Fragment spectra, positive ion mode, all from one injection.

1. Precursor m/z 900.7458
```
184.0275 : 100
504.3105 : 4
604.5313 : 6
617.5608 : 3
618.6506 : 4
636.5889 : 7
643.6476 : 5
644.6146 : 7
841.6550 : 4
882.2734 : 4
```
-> Tentative composition C52H103NO8P+. This scan alone may not settle the call. It comes off at 26.0 min.

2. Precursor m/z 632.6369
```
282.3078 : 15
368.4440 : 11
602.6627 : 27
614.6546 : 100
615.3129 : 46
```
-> The ion is C42H82NO2+. This scan alone may not settle the call. Some main peaks are unassigned, so the spectrum may be mixed. It comes off at 25.5 min.

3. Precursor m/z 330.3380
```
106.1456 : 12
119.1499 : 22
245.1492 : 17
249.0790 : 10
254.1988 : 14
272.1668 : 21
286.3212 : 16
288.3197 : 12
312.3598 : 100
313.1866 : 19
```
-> Tentative composition C20H44NO2+. Some main peaks are unassigned, so the spectrum may be mixed. It comes off at 26.0 min.

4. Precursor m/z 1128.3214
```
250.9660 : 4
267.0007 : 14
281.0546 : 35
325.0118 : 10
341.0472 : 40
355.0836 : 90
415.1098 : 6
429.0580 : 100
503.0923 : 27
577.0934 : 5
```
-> Likely siloxane background ion. This scan alone may not settle the call. Confidence 0.93. It comes off at 25.7 min.

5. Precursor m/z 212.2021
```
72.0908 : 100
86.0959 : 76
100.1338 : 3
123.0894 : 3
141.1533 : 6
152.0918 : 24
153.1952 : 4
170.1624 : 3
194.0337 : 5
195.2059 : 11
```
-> Tentative composition C13H26NO+. This scan alone may not settle the call. Some main peaks are unassigned, so the spectrum may be mixed. It comes off at 25.9 min.

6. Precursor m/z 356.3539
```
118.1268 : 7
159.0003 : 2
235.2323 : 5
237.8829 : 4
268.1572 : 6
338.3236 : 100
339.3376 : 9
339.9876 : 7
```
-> Tentative composition C22H46NO2+. Some main peaks are unassigned, so the spectrum may be mixed. It comes off at 25.5 min.

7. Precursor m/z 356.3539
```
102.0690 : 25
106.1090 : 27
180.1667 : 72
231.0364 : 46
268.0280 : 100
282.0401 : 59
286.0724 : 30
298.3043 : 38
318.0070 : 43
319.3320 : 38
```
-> Tentative composition C22H46NO2+. This scan alone may not settle the call. Some main peaks are unassigned, so the spectrum may be mixed. It comes off at 25.8 min.

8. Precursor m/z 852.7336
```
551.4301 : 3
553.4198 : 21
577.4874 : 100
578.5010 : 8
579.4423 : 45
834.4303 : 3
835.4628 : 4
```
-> Tentative composition C51H98NO8+. It comes off at 25.9 min.
Peak assignments: 577.4874: C36H65O5+ | 578.5010: C32H68NO7+

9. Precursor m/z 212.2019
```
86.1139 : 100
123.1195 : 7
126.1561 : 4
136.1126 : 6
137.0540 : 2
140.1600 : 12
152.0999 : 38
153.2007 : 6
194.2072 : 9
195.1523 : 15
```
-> The ion is C13H26NO+. This scan alone may not settle the call. Some main peaks are unassigned, so the spectrum may be mixed. It comes off at 25.8 min.

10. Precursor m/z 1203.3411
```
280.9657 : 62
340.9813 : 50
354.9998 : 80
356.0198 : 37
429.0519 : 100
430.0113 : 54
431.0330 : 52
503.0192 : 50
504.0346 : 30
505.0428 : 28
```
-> Likely siloxane background ion. This scan alone may not settle the call. Confidence 0.93. It comes off at 26.0 min.

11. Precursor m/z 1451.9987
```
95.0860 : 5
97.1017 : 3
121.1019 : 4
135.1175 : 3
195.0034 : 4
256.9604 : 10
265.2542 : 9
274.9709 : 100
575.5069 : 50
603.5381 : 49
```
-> Ion C79H146NaO17P2+, likely [M+Na]+ of C79H146O17P2; structure open. Class: Glycerophospholipids. Confidence 0.79. It comes off at 25.5 min.
Peak assignments: 95.0860: C7H11+ | 256.9604: C3H8NaO8P2+ | 265.2542: C18H33O+ | 274.9709: C3H10NaO9P2+

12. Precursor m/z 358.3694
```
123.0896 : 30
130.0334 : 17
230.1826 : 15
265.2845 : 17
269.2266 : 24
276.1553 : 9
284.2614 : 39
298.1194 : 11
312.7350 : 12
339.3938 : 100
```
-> The ion is C22H48NO2+. This scan alone may not settle the call. It comes off at 25.4 min.

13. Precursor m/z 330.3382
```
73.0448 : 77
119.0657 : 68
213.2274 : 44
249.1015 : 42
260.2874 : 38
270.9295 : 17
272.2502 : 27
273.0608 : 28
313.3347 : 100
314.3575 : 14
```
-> The ion is C20H44NO2+. Some main peaks are unassigned, so the spectrum may be mixed. It comes off at 25.8 min.

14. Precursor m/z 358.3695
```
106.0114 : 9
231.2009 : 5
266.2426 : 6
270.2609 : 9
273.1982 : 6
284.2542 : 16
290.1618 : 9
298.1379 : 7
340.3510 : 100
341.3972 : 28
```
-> Tentative composition C22H48NO2+. This scan alone may not settle the call. It comes off at 25.6 min.

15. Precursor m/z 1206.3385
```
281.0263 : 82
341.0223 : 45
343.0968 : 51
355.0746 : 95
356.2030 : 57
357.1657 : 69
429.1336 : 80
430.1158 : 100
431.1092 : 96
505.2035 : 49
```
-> Likely siloxane background ion. This scan alone may not settle the call. Confidence 0.93. It comes off at 26.0 min.

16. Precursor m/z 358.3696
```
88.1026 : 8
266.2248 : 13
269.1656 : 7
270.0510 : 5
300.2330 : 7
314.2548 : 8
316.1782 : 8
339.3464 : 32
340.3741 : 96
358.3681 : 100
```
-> Tentative composition C22H48NO2+. This scan alone may not settle the call. It comes off at 25.7 min.

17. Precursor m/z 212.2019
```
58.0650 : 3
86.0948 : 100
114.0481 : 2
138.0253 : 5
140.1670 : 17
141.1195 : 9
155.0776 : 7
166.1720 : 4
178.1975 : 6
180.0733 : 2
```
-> Tentative composition C13H26NO+. Some main peaks are unassigned, so the spectrum may be mixed. It comes off at 25.6 min.

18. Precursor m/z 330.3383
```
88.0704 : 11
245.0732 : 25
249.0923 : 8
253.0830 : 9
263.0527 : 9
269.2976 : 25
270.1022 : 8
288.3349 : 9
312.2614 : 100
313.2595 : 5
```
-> Tentative composition C20H44NO2+. Some main peaks are unassigned, so the spectrum may be mixed. It comes off at 25.4 min.

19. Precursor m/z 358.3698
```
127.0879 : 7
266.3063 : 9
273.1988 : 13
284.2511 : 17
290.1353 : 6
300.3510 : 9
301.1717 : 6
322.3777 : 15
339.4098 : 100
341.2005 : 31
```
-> Tentative composition C22H48NO2+. Some main peaks are unassigned, so the spectrum may be mixed. It comes off at 25.9 min.

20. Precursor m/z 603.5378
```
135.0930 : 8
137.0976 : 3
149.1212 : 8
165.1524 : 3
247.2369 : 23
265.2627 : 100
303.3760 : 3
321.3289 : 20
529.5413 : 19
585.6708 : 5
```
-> The ion is C39H71O4+. This scan alone may not settle the call. Some main peaks are unassigned, so the spectrum may be mixed. It comes off at 26.0 min.

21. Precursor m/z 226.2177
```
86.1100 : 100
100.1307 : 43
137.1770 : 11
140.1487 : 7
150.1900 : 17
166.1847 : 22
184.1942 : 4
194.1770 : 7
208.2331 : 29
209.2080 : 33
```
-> Tentative composition C14H28NO+. Some main peaks are unassigned, so the spectrum may be mixed. It comes off at 25.8 min.

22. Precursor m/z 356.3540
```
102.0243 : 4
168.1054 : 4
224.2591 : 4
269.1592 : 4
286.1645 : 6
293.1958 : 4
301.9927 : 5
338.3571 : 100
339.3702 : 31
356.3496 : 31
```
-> The ion is C22H46NO2+. This scan alone may not settle the call. Some main peaks are unassigned, so the spectrum may be mixed. It comes off at 26.0 min.

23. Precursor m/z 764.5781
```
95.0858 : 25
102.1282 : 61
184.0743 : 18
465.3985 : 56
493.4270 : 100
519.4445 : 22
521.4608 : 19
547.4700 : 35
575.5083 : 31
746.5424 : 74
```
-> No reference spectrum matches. No confident formula. Small ions: 102.1282 C6H16N+, 95.0858 C7H11+. It comes off at 26.2 min.

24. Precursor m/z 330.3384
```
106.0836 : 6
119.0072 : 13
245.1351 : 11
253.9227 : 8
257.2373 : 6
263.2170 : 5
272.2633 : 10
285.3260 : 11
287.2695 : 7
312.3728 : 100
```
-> Tentative composition C20H44NO2+. This scan alone may not settle the call. Some main peaks are unassigned, so the spectrum may be mixed. It comes off at 26.2 min.

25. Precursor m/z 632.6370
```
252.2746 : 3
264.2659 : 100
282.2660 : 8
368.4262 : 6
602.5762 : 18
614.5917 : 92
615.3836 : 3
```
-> Tentative composition C42H82NO2+. Some main peaks are unassigned, so the spectrum may be mixed. It comes off at 25.6 min.

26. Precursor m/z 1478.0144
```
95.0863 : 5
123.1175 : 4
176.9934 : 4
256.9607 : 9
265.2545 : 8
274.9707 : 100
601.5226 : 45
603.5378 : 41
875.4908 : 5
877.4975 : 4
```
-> Tentatively the lipid CL 72:5 (C81H148O17P2, [M+Na]+). Confidence 0.57. It comes off at 25.6 min.
Peak assignments: 95.0863: C7H11+ | 176.9934: C3H7NaO5P+ | 256.9607: C3H8NaO8P2+ | 265.2545: C18H33O+ | 274.9707: C3H10NaO9P2+

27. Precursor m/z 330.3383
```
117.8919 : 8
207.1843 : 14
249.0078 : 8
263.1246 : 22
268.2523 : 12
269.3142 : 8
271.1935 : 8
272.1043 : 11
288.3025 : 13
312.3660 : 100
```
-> Tentative composition C20H44NO2+. Some main peaks are unassigned, so the spectrum may be mixed. It comes off at 25.5 min.

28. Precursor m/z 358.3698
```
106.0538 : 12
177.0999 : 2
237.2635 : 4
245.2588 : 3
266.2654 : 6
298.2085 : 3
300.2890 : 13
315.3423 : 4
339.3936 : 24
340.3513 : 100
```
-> Tentative composition C22H48NO2+. This scan alone may not settle the call. It comes off at 26.2 min.

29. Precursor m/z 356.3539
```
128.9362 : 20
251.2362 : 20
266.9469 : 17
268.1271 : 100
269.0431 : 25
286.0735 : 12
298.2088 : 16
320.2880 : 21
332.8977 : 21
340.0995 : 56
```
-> The ion is C22H46NO2+. This scan alone may not settle the call. Some main peaks are unassigned, so the spectrum may be mixed. It comes off at 25.6 min.

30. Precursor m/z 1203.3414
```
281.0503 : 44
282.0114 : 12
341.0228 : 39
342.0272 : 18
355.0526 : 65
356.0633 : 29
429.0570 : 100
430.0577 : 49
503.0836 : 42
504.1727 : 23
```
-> Likely siloxane background ion. This scan alone may not settle the call. Confidence 0.93. It comes off at 26.0 min.

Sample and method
Source: Homo sapiens
Instrument: LTQ Orbitrap Velos
Preparation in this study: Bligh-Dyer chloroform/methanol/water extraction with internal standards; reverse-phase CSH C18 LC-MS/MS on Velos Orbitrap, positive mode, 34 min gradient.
This injection: strain: HEK293T; treatment: viral protein NSP11 plasmid; material: cells; time: 48 h
Study: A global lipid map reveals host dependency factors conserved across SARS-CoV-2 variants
Tags: SARS-CoV-2, coronavirus, COVID-19, lipidomics, triacylglycerol, lipid droplets
